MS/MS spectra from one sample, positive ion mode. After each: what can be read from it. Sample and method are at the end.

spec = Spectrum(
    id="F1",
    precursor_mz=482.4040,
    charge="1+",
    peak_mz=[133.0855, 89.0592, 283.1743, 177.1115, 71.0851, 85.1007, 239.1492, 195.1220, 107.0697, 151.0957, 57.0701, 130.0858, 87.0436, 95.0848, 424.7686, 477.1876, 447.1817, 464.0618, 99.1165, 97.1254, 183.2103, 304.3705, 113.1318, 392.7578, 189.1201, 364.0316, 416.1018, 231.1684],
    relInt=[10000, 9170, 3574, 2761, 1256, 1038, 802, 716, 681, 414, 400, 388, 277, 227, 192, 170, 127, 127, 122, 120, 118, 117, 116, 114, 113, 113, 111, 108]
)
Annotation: Likely formula C25H52O7 ([M+NH4]+, ion C25H56NO7+). (p = 0.88). RT 668 s.
Possible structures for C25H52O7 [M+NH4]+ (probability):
  CCCCCCCCCCCCCOCCOCCOCCOCCOCCOCCO 0.27
  CCCCCCCCCCCC(C)OCCOCCOCCOCCOCCOCCO (in silico) 0.08
  other 0.65
Peak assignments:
  71.0851: C5H11+
  85.1007: C6H13+
  107.0697: C4H11O3+
  151.0957: C6H15O4+
  195.1220: C8H19O5+
  283.1743: C12H27O7+

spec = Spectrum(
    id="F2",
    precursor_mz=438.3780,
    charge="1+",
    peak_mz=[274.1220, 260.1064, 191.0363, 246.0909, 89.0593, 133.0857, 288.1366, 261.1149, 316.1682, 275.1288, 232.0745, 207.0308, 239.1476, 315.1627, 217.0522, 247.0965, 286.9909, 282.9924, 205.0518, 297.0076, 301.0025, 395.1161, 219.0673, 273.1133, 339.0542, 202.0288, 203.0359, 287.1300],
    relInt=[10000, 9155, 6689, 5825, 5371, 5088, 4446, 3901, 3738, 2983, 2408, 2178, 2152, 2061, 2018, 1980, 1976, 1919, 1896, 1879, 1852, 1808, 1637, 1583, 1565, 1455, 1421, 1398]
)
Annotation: Ion formula probably C23H52NO6+. This scan alone may not settle the call. Much of the strong signal is not assigned to this ion. RT 662 s.

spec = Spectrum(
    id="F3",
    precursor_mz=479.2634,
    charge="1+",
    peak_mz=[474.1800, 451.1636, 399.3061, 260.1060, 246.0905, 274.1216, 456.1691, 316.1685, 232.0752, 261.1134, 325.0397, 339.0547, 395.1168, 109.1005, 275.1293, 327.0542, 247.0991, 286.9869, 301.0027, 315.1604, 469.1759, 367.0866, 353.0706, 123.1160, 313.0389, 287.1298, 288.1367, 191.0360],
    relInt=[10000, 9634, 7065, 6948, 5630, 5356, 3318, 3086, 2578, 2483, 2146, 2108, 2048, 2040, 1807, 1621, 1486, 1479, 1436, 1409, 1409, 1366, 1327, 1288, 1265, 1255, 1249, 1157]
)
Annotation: Precursor loses SO3 to 399.3061. Low-mass fragments fit 123.1160 C9H15+, 109.1005 C8H13+. RT 670 s.

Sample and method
Source given for the study: environmental samples
Acquired on: LTQ Orbitrap Elite
Sample metadata: material: sea spray aerosol on filter
Data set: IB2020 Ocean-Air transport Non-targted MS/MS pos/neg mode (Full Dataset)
